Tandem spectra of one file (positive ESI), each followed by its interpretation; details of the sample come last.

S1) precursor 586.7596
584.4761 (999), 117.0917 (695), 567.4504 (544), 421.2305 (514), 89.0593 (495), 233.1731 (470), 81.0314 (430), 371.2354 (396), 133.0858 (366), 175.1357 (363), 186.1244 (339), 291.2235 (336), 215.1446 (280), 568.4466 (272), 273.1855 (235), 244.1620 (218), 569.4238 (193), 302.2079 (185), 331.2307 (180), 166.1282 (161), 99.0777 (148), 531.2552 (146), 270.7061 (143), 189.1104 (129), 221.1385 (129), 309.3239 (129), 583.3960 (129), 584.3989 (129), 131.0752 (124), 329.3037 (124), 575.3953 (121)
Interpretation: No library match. Formula: undetermined. By mass alone: 117.0917 C6H13O2+, 89.0593 C4H9O2+. Commonly read as 89.0593 (polyethylene glycol unit), though other structures fit. Elutes at 549 s.

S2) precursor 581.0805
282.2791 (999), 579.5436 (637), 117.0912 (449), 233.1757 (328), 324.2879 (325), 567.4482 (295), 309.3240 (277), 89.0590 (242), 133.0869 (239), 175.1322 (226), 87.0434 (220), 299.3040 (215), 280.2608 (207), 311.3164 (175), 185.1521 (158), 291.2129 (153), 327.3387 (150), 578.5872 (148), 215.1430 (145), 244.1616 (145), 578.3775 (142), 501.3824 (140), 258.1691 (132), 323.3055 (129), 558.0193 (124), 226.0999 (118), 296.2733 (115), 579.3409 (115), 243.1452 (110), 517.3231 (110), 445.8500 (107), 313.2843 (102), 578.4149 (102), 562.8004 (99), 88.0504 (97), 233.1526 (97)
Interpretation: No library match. Formula: undetermined. By mass alone: 117.0912 C6H13O2+, 89.0590 C4H9O2+, 87.0434 C4H7O2+. Commonly read as 89.0590 (polyethylene glycol unit), though other structures fit. Elutes at 548 s.

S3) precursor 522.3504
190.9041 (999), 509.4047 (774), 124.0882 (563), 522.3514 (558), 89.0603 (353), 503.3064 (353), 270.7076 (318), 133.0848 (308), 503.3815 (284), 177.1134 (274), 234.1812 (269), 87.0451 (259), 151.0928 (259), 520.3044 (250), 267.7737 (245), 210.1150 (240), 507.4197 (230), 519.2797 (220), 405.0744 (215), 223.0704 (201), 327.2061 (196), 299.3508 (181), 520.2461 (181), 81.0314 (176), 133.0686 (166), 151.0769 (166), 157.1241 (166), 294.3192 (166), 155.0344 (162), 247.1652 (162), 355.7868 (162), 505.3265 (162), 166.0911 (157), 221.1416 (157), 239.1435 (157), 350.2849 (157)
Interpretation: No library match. Formula: undetermined. By mass alone: 155.0344 C7H7O4+, 89.0603 C4H9O2+. Commonly read as 89.0603 (polyethylene glycol unit), though other structures fit. Elutes at 536 s.

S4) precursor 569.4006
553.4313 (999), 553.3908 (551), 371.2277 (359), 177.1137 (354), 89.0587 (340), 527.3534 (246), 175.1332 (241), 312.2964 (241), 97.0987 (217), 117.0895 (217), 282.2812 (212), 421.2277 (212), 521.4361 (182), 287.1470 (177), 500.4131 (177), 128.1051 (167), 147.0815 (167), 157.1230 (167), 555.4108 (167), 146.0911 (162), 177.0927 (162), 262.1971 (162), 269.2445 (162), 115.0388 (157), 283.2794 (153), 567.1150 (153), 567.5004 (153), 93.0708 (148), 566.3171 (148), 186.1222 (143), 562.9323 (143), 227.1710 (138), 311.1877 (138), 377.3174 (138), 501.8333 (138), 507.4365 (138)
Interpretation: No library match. Formula: undetermined. Precursor loses C3H6 to 527.3534. By mass alone: 157.1230 C9H17O2+, 146.0911 C5H12N3O2+, 115.0388 C5H7O3+, 89.0587 C4H9O2+. Commonly read as 89.0587 (polyethylene glycol unit), though other structures fit. Elutes at 530 s.

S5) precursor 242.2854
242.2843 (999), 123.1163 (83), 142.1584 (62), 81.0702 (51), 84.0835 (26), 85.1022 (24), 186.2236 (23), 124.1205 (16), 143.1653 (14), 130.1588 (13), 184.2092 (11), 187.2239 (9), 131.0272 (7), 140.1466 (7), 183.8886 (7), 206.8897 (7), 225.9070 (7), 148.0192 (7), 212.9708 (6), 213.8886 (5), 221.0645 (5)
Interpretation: Best ion formula, uncertain: C16H36N+. This scan alone may not settle the call. Elutes at 534 s.

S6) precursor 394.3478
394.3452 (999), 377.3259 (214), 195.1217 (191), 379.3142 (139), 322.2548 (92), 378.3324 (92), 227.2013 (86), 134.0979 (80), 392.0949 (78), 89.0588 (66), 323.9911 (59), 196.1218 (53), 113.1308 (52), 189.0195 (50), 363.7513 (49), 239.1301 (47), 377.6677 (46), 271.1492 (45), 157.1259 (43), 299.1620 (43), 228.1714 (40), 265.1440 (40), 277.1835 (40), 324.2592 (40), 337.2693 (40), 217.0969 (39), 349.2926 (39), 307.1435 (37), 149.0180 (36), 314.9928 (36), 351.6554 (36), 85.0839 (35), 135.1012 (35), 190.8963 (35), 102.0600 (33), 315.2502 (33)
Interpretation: Best ion formula, uncertain: C28H44N+. This scan alone may not settle the call. Elutes at 546 s.

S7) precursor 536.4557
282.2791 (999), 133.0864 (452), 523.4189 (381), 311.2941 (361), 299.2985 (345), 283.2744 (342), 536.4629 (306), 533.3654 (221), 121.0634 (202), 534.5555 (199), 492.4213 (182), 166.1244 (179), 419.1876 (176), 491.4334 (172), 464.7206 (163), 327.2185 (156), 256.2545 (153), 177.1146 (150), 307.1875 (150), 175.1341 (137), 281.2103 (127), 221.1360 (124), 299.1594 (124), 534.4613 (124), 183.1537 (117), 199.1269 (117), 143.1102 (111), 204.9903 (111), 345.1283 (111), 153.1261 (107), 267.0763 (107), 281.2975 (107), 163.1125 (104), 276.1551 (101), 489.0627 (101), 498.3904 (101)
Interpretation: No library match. Formula: undetermined. Precursor loses CH3NO to 491.4334. By mass alone: 133.0864 C6H13O3+. Commonly read as 133.0864 (polyethylene glycol unit), though other structures fit. Elutes at 528 s.

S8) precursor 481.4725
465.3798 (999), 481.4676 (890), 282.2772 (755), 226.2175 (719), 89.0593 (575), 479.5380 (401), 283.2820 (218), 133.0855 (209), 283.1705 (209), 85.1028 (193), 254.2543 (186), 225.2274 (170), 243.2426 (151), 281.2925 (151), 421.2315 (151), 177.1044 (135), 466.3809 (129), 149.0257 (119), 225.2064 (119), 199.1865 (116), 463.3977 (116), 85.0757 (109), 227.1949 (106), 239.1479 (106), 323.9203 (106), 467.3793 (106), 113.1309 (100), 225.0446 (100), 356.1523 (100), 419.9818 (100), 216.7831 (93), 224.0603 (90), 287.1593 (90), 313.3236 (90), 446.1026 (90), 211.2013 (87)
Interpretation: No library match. Formula: undetermined. By mass alone: 89.0593 C4H9O2+, 85.0757 C4H9N2+. Commonly read as 89.0593 (polyethylene glycol unit), though other structures fit. Elutes at 546 s.

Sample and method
MS platform: maXis
Study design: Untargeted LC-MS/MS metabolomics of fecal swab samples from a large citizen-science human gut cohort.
This injection: run type: blank
Data set: AmericanGut3K dataset
MassIVE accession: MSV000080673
